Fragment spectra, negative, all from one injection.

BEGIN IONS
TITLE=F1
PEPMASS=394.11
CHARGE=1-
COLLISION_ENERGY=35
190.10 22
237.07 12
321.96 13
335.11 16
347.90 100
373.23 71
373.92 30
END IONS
Tentative composition C17H20N3O6S-. Another ion of the same compound would help confirm this. tR 20.2 min.

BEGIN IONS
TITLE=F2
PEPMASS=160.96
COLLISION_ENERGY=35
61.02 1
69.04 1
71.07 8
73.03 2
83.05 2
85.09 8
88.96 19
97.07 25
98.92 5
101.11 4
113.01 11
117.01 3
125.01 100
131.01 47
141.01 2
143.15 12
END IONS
Tentative composition C6H3Cl2O-. May be an in-source fragment. tR 20.2 min.

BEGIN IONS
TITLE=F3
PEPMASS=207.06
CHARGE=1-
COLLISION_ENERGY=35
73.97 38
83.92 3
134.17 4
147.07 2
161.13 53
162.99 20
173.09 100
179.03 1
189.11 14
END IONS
Tentative composition C10H11N2OS-. May be an in-source fragment. tR 20.2 min.

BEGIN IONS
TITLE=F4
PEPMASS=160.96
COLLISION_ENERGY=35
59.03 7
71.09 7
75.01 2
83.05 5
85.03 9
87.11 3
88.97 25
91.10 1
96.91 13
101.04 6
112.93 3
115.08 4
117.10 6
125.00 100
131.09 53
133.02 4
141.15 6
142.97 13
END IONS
Tentative composition C6H3Cl2O-. This scan alone may not settle the call. tR 20.3 min.

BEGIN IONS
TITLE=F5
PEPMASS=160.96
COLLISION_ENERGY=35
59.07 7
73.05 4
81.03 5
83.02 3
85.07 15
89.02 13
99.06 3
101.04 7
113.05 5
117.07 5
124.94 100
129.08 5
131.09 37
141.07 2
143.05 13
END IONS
Tentative composition C6H3Cl2O-. May be an in-source fragment. tR 20.3 min.

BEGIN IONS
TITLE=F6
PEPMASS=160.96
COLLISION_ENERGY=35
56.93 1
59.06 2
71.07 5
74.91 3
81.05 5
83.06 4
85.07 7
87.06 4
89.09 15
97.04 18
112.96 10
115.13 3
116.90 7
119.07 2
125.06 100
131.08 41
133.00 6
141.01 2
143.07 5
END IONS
Tentative composition C6H3Cl2O-. May be an in-source fragment. tR 20.2 min.

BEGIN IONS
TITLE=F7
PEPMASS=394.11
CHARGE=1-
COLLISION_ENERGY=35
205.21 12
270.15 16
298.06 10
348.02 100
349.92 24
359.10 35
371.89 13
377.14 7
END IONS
Tentative composition C17H20N3O6S-. Another ion of the same compound would help confirm this. tR 20.2 min.

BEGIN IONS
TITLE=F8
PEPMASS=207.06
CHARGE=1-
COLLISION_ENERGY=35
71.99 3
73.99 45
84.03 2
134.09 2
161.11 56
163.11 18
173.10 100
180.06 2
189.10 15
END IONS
Tentative composition C10H11N2OS-. May be an in-source fragment. tR 20.3 min.

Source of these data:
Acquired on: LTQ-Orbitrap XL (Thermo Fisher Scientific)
This injection: a blank or control run
Project: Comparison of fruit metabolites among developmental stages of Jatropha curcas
